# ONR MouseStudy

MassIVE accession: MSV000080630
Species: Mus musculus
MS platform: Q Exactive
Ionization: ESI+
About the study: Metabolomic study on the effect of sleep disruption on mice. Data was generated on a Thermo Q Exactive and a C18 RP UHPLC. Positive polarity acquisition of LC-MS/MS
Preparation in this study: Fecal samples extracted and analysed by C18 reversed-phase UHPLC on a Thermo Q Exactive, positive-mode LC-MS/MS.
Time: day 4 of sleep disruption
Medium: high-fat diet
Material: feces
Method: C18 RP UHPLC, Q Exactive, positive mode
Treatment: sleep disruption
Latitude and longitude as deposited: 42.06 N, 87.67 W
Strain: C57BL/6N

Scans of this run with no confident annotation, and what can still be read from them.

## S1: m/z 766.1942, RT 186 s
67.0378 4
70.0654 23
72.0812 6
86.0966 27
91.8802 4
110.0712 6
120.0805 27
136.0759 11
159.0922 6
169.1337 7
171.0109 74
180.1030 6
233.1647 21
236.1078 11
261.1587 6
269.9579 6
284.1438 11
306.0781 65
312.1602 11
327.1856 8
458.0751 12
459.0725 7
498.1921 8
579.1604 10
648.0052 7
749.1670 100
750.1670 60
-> Tentatively Acid Blue 9, CCN(Cc1cccc(S(=O)(=O)O)c1)c1ccc(C(=C2C=CC(=[N+](CC)Cc3cccc(S(=O)(=O)[O-])c3)C=C2)c2ccccc2S(=O)(=O)O)cc1 (C37H36N2O9S3, [M+NH4]+). Likely class: Benzene and substituted derivatives. This scan alone may not settle the call.
Structure candidates for C37H36N2O9S3 [M+NH4]+, most likely first: 0.64 Acid Blue 9, CCN(Cc1cccc(S(=O)(=O)O)c1)c1ccc(C(=C2C=CC(=[N+](CC)Cc3cccc(S(=O)(=O)[O-])c3)C=C2)c2ccccc2S(=O)(=O)O)cc1; 0.03 CCN(Cc1ccccc1S(=O)(=O)O)c1ccc(C(=C2C=CC(=[N+](CC)Cc3ccccc3S(=O)(=O)O)C=C2)c2ccccc2S(=O)(=O)[O-])cc1; 0.03 C.I. Acid Green 5, CCN(Cc1cccc(S(=O)(=O)O)c1)c1ccc(C(=C2C=CC(=[N+](CC)Cc3cccc(S(=O)(=O)[O-])c3)C=C2)c2ccc(S(=O)(=O)O)cc2)cc1; 0.30 none of these
Peak assignments: 750.1670 C36H36N3O9S3+ (CH4 lost); 749.1670 C37H37N2O9S3+ (NH3 lost); 261.1587 C15H21N2O2+; 233.1647 C14H21N2O+; 180.1030 C10H14NO2+; 171.0109 C7H7O3S+; 169.1337 C9H17N2O+; 159.0922 C10H11N2+; 136.0759 C8H10NO+; 120.0805 C8H10N+; 110.0712 C5H8N3+; 86.0966 C5H12N+; 72.0812 C4H10N+; 70.0654 C4H8N+

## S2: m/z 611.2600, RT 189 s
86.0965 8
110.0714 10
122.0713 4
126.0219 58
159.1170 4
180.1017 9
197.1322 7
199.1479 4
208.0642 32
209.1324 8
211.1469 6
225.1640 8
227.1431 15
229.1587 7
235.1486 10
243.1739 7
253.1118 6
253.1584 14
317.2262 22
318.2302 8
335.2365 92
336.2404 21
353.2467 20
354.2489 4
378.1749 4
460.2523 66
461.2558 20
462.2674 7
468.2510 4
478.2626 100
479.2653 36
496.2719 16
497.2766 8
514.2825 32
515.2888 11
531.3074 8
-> Likely formula C26H43NO10S2 ([M+NH4]+, ion C26H47N2O10S2+). Likely class: Steroids and steroid derivatives.
Peak assignments: 531.3074 C26H47N2O7S+ (SO3 lost); 514.2825 C26H44NO7S+ (H3NO3S lost); 253.1118 C10H21O5S+; 243.1739 C17H23O+; 229.1587 C16H21O+; 227.1431 C16H19O+; 225.1640 C17H21+; 211.1469 C16H19+; 208.0642 C7H14NO4S+; 199.1479 C15H19+; 197.1322 C15H17+; 180.1017 C10H14NO2+; 126.0219 C2H8NO3S+; 86.0965 C5H12N+

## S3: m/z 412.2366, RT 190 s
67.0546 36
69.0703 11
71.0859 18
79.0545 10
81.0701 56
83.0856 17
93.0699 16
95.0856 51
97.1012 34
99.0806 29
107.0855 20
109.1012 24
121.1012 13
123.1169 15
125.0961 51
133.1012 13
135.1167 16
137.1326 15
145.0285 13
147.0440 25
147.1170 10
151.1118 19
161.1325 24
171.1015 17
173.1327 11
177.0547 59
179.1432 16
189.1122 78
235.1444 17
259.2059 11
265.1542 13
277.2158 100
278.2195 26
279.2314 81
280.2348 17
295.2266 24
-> Likely formula C18H34O7S ([M+NH4]+, ion C18H38NO7S+).
Peak assignments: 189.1122 C9H17O4+; 179.1432 C12H19O+; 177.0547 C10H9O3+; 173.1327 C13H17+; 171.1015 C9H15O3+; 161.1325 C12H17+; 151.1118 C10H15O+; 147.1170 C11H15+; 147.0440 C9H7O2+; 145.0285 C9H5O2+; 137.1326 C10H17+; 135.1167 C10H15+; 133.1012 C10H13+; 125.0961 C8H13O+; 123.1169 C9H15+; 121.1012 C9H13+; 109.1012 C8H13+; 107.0855 C8H11+; 99.0806 C6H11O+; 97.1012 C7H13+; 95.0856 C7H11+; 93.0699 C7H9+; 83.0856 C6H11+; 81.0701 C6H9+; 79.0545 C6H7+; 71.0859 C5H11+; 69.0703 C5H9+; 67.0546 C5H7+

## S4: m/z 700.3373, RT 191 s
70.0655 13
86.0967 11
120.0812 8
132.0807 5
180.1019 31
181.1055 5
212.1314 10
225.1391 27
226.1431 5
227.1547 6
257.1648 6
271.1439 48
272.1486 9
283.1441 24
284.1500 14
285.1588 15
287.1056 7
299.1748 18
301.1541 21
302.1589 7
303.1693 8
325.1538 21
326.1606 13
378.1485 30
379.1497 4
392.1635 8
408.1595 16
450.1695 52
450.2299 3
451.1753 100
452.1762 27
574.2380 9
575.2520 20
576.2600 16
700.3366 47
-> Low-mass fragments fit 132.0807 C9H10N+, 120.0812 C8H10N+, 86.0967 C5H12N+, 70.0655 C4H8N+. No confident formula. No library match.

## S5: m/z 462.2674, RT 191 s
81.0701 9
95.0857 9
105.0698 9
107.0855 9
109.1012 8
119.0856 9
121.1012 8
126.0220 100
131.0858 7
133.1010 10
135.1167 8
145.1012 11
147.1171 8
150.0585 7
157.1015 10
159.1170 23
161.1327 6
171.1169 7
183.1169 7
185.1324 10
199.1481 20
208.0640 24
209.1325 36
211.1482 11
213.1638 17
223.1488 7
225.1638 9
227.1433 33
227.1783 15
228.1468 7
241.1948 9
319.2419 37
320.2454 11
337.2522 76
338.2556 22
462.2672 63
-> Ion formula probably C26H40NO4S+.
Peak assignments: 462.2672 C26H40NO4S+ precursor; 337.2522 C24H33O+ (C2H7NO3S lost); 319.2419 C24H31+ (C2H9NO4S lost); 241.1948 C18H25+; 227.1783 C17H23+; 227.1433 C16H19O+; 225.1638 C17H21+; 223.1488 C17H19+; 213.1638 C16H21+; 211.1482 C16H19+; 209.1325 C16H17+; 208.0640 C7H14NO4S+; 199.1481 C15H19+; 185.1324 C14H17+; 183.1169 C14H15+; 171.1169 C13H15+; 161.1327 C12H17+; 159.1170 C12H15+; 157.1015 C12H13+; 150.0585 C5H12NO2S+; 147.1171 C11H15+; 145.1012 C11H13+; 135.1167 C10H15+; 133.1010 C10H13+; 131.0858 C10H11+; 126.0220 C2H8NO3S+; 121.1012 C9H13+; 119.0856 C9H11+; 109.1012 C8H13+; 107.0855 C8H11+; 105.0698 C8H9+; 95.0857 C7H11+; 81.0701 C6H9+

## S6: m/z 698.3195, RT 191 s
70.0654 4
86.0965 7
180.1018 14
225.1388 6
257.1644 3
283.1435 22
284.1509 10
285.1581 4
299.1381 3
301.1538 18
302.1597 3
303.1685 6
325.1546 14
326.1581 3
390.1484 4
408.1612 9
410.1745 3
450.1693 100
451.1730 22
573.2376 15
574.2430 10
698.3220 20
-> Likely formula C35H47N5O8S ([M+H]+, ion C35H48N5O8S+). Likely class: Tetrapyrroles and derivatives.
Peak assignments: 698.3220 C35H48N5O8S+ precursor; 180.1018 C10H14NO2+; 86.0965 C5H12N+

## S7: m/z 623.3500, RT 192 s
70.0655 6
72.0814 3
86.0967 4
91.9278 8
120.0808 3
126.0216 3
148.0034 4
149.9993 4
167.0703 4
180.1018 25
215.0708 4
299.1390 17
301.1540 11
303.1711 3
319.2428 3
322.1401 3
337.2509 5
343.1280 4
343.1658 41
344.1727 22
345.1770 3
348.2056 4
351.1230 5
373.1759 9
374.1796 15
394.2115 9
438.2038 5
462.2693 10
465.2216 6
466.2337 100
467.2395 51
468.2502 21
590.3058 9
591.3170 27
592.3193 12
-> Ion formula probably C34H47N4O7+.
Peak assignments: 591.3170 C33H43N4O6+ (CH4O lost); 467.2395 C28H35O6+ (C6H12N4O lost); 466.2337 C26H32N3O5+ (C8H15NO2 lost); 438.2038 C24H28N3O5+ (C10H19NO2 lost); 394.2115 C23H28N3O3+; 373.1759 C20H25N2O5+; 351.1230 C21H19O5+; 343.1658 C19H23N2O4+; 301.1540 C17H21N2O3+; 299.1390 C17H19N2O3+; 180.1018 C10H14NO2+; 167.0703 C9H11O3+; 86.0967 C5H12N+; 70.0655 C4H8N+

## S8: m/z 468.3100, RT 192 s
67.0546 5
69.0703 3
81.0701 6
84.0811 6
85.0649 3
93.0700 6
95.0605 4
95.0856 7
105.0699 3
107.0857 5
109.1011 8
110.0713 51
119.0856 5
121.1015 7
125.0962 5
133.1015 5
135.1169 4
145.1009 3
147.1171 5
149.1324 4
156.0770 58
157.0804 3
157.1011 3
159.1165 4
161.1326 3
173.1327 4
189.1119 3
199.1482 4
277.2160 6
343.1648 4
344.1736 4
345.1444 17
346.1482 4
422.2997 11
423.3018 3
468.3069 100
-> Likely formula C24H41N3O6 ([M+H]+, ion C24H42N3O6+).
Peak assignments: 468.3069 C24H42N3O6+ precursor; 422.2997 C23H40N3O4+ (CH2O2 lost); 277.2160 C18H29O2+ (C6H13N3O4 lost); 199.1482 C15H19+; 189.1119 C9H17O4+; 173.1327 C13H17+; 161.1326 C12H17+; 159.1165 C12H15+; 157.1011 C12H13+; 156.0770 C6H10N3O2+; 149.1324 C11H17+; 147.1171 C11H15+; 145.1009 C11H13+; 135.1169 C10H15+; 133.1015 C10H13+; 125.0962 C8H13O+; 121.1015 C9H13+; 119.0856 C9H11+; 110.0713 C5H8N3+; 109.1011 C8H13+; 107.0857 C8H11+; 105.0699 C8H9+; 95.0856 C7H11+; 95.0605 C5H7N2+; 93.0700 C7H9+; 85.0649 C5H9O+; 84.0811 C5H10N+; 81.0701 C6H9+; 69.0703 C5H9+; 67.0546 C5H7+

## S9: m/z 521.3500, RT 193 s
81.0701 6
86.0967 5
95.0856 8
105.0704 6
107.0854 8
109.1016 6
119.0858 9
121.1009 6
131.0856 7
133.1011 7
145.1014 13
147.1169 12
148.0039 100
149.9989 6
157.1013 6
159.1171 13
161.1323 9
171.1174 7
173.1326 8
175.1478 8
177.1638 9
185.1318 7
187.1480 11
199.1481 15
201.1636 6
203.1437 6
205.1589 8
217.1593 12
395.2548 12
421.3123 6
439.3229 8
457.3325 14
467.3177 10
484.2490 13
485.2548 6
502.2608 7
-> The ion is C30H49O7+. Much of the strong signal is not assigned to this ion.

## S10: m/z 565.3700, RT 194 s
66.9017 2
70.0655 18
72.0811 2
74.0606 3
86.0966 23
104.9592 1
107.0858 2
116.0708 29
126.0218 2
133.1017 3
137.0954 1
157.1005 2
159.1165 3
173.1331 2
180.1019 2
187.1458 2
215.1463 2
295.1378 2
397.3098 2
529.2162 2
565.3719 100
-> Low-mass fragments fit 173.1331 C13H17+, 159.1165 C12H15+, 133.1017 C10H13+, 116.0708 C5H10NO2+, 107.0858 C8H11+, 86.0966 C5H12N+, 74.0606 C3H8NO+, 72.0811 C4H10N+, 70.0655 C4H8N+. No confident formula. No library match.

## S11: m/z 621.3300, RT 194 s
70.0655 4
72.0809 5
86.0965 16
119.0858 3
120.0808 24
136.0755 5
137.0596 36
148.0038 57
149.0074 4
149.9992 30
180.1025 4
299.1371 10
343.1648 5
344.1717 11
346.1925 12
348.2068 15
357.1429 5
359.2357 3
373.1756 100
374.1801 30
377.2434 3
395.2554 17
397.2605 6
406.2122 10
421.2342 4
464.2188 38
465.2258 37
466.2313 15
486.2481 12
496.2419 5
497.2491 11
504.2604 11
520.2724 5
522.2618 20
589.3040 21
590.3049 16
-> Ion formula probably C34H45N4O7+.
Structure candidates for C34H44N4O7 [M+H]+, most likely first: 0.12 CCC1=C(C)C(Cc2[nH]c(C=C3N=C(C=C4NC(=O)C(C)C4C(C)OC)C(C)=C3CCC(=O)O)c(CCC(=O)O)c2C)NC1=O (in silico); 0.88 none of these
Peak assignments: 589.3040 C33H41N4O6+ (CH4O lost); 522.2618 C29H36N3O6+ (C5H9NO lost); 520.2724 C31H38NO6+ (C3H7N3O lost); 496.2419 C27H34N3O6+ (C7H11NO lost); 486.2481 C27H36NO7+ (C7H9N3 lost); 465.2258 C28H33O6+ (C6H12N4O lost); 406.2122 C24H28N3O3+; 373.1756 C20H25N2O5+; 348.2068 C22H26N3O+; 346.1925 C22H24N3O+; 344.1717 C16H26NO7+; 343.1648 C19H23N2O4+; 137.0596 C8H9O2+; 136.0755 C8H10NO+; 120.0808 C8H10N+; 86.0965 C5H12N+; 72.0809 C4H10N+

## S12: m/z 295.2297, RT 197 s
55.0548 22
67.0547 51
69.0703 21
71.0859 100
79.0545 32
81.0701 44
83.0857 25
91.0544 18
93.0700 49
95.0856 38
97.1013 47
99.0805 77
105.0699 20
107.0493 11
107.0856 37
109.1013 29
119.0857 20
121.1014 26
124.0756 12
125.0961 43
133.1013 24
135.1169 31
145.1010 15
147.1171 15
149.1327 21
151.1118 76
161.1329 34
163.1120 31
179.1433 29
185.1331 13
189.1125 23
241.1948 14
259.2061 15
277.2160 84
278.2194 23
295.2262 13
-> Ion formula probably C18H31O3+.
Peak assignments: 295.2262 C18H31O3+ precursor; 277.2160 C18H29O2+ (H2O lost); 259.2061 C18H27O+ (2 H2O lost); 241.1948 C18H25+ (3 H2O lost); 179.1433 C12H19O+ (C6H12O2 lost); 163.1120 C11H15O+ (C7H16O2 lost); 161.1329 C12H17+ (C6H14O3 lost); 151.1118 C10H15O+ (C8H16O2 lost); 149.1327 C11H17+ (C7H14O3 lost); 147.1171 C11H15+ (C7H16O3 lost); 145.1010 C11H13+ (C7H18O3 lost); 135.1169 C10H15+ (C8H16O3 lost); 133.1013 C10H13+ (C8H18O3 lost); 125.0961 C8H13O+ (C10H18O2 lost); 121.1014 C9H13+ (C9H18O3 lost); 119.0857 C9H11+ (C9H20O3 lost); 109.1013 C8H13+ (C10H18O3 lost); 107.0856 C8H11+ (C10H20O3 lost); 107.0493 C7H7O+ (C11H24O2 lost); 105.0699 C8H9+ (C10H22O3 lost); 99.0805 C6H11O+ (C12H20O2 lost); 97.1013 C7H13+ (C11H18O3 lost); 95.0856 C7H11+; 93.0700 C7H9+; 91.0544 C7H7+; 83.0857 C6H11+; 81.0701 C6H9+; 79.0545 C6H7+; 71.0859 C5H11+; 69.0703 C5H9+; 67.0547 C5H7+; 55.0548 C4H7+

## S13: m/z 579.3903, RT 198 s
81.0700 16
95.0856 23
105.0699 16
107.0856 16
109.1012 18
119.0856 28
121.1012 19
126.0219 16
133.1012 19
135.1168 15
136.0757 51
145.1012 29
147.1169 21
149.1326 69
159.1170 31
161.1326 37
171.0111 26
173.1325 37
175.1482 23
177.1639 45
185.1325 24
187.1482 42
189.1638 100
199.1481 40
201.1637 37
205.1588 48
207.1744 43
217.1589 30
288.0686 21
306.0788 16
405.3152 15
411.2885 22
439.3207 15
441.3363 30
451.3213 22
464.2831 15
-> Low-mass fragments fit 173.1325 C13H17+, 161.1326 C12H17+, 159.1170 C12H15+, 149.1326 C11H17+, 147.1169 C11H15+, 145.1012 C11H13+, 135.1168 C10H15+, 133.1012 C10H13+, 121.1012 C9H13+, 119.0856 C9H11+, 109.1012 C8H13+, 107.0856 C8H11+, 105.0699 C8H9+, 95.0856 C7H11+, 81.0700 C6H9+. No confident formula. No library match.

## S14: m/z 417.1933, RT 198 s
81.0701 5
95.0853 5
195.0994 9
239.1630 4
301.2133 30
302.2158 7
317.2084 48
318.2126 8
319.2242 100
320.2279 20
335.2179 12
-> Ion formula probably C18H34NaO7S+.
Structure candidates for C18H34O7S [M+Na]+, most likely first: 0.08 8-(3-octyloxiran-2-yl)-8-sulfooctaneperoxoic acid, CCCCCCCCC1OC1C(CCCCCCC(=O)OO)S(=O)(=O)O; 0.07 9-(3-heptyloxiran-2-yl)-9-sulfononaneperoxoic acid, CCCCCCCC1OC1C(CCCCCCCC(=O)OO)S(=O)(=O)O; 0.06 10-hydroxy-11-(3-pentyloxiran-2-yl)-9-sulfoundecanoic acid, CCCCCC1OC1CC(O)C(CCCCCCCC(=O)O)S(=O)(=O)O; 0.79 none of these
Peak assignments: 335.2179 C18H32NaO4+ (H2O3S lost); 319.2242 C18H32NaO3+ (H2O4S lost); 195.0994 C9H16NaO3+; 95.0853 C7H11+; 81.0701 C6H9+

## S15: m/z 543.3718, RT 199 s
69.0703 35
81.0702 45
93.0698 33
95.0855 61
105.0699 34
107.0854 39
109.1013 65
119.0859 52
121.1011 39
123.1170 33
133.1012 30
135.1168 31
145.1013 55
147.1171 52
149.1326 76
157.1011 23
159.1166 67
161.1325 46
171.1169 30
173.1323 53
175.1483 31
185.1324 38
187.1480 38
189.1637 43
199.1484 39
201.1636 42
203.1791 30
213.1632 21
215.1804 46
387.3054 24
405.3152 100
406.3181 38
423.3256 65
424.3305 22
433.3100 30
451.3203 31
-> Low-mass fragments fit 173.1323 C13H17+, 171.1169 C13H15+, 161.1325 C12H17+, 159.1166 C12H15+, 157.1011 C12H13+, 149.1326 C11H17+, 147.1171 C11H15+, 145.1013 C11H13+, 135.1168 C10H15+, 133.1012 C10H13+, 123.1170 C9H15+, 121.1011 C9H13+, 119.0859 C9H11+, 109.1013 C8H13+, 107.0854 C8H11+, 105.0699 C8H9+, 95.0855 C7H11+, 93.0698 C7H9+, 81.0702 C6H9+, 69.0703 C5H9+. No confident formula. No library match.

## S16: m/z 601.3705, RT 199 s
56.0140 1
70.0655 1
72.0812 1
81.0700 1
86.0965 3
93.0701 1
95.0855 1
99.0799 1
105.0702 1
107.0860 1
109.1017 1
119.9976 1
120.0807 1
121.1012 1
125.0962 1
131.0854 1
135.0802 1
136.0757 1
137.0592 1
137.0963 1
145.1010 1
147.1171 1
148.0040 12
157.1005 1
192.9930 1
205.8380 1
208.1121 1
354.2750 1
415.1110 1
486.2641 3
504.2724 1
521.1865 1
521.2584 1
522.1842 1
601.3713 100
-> Low-mass fragments fit 147.1171 C11H15+, 145.1010 C11H13+, 131.0854 C10H11+, 121.1012 C9H13+, 120.0807 C8H10N+, 109.1017 C8H13+, 107.0860 C8H11+, 105.0702 C8H9+, 95.0855 C7H11+, 93.0701 C7H9+, 86.0965 C5H12N+, 81.0700 C6H9+, 72.0812 C4H10N+, 70.0655 C4H8N+, 56.0140 C2H2NO+. No confident formula. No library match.
